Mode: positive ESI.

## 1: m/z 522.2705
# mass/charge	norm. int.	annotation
98.060	0.96	C5H8NO+
99.044	0.17	C5H7O2+
110.096	0.23	C7H12N+
128.107	0.23	C7H14NO+
154.086	0.75	C8H12NO2+
208.133	0.38	C12H18NO2+
268.155	0.25	C14H22NO4+
318.207	1.00	C19H28NO3+
444.238	0.36	C25H34NO6+ loss of C2H6O3
462.249	1.00	C25H36NO7+ loss of C2H4O2
-> Likely formula C27H39NO9 ([M+H]+, ion C27H40NO9+). Confidence 0.81. It comes off at 385 s.

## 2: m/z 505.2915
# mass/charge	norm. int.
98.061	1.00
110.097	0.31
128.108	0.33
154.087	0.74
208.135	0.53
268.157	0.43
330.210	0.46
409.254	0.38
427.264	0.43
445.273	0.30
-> Ion formula probably C27H41N2O7+. Another ion of the same compound would help confirm this. It comes off at 387 s.

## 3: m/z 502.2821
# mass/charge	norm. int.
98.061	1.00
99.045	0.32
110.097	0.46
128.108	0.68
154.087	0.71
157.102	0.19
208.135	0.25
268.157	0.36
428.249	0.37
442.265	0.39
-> Small ions: 99.045 C5H7O2+, 98.061 C5H8NO+. No formula scored well. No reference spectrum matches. It comes off at 388 s.

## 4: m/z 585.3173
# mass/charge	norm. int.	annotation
98.060	0.36	C5H8NO+
150.092	0.09	C9H12NO+
154.086	0.13	C8H12NO2+
208.133	0.10	C12H18NO2+
318.208	0.55	C19H28NO3+
319.215	0.12	C22H27N2+
410.233	0.11	C25H32NO4+
507.284	0.11	C30H39N2O5+ loss of C2H6O3
525.298	1.00	C30H41N2O6+ loss of C2H4O2
585.318	0.23	precursor
-> Tentatively CC(=O)OC(C)C=CC(=O)NC1CC(C)C(CC=C(C)C=CC2OC(CC(=O)NC3=CC=C3)CC3(CO3)C2O)OC1C or a related isomer (C32H44N2O8, [M+H]+). Confidence 0.51. It comes off at 388 s.

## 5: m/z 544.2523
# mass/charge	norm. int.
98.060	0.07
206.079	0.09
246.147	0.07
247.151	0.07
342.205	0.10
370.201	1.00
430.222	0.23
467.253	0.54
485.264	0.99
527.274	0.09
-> Ion formula probably C27H39NNaO9+. A better scan would help confirm this. It comes off at 391 s.

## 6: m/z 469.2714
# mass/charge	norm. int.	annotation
96.044	0.77	C5H6NO+
98.060	0.81	C5H8NO+
110.096	0.47	C7H12N+
122.060	0.73	C7H8NO+
136.076	0.59	C8H10NO+
154.086	0.97	C8H12NO2+
197.133	0.51	C15H17+
208.134	0.45	C12H18NO2+
294.187	0.53
409.251	1.00
-> Ion formula probably C27H37N2O5+. Confidence 0.56. It comes off at 393 s.

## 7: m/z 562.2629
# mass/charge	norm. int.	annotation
98.061	0.49	C5H8NO+
206.081	0.49	C11H12NO3+
232.133	0.33	C14H18NO2+
274.144	0.29	C16H20NO3+
334.166	0.63	C18H24NO5+
338.176	0.30
340.192	1.00	C21H26NO3+
342.207	0.40	C21H28NO3+
398.199	0.38
400.215	1.00
-> Likely formula C27H41NO10 ([M+Na]+, ion C27H41NNaO10+). A better scan would help confirm this. Confidence 0.93. It comes off at 395 s.

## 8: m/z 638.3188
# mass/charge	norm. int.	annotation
84.081	0.22	C5H10N+
152.107	0.28	C9H14NO+
206.081	0.12	C11H12NO3+
223.108	0.23	C11H15N2O3+
306.181	0.15	C16H24N3O3+
351.202	0.37
374.208	0.09	C20H28N3O4+
457.280	0.11
487.218	1.00	C24H31N4O7+
638.315	0.10	precursor
-> Likely formula C33H43N5O8 ([M+H]+, ion C33H44N5O8+). Confidence 0.84. It comes off at 395 s.

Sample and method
Organism: Burkholderia
MS platform: Orbitrap ID-X
Sample: extract: butanol; medium: M9; method: Orbitrap ID-X LC-MS/MS
Dataset: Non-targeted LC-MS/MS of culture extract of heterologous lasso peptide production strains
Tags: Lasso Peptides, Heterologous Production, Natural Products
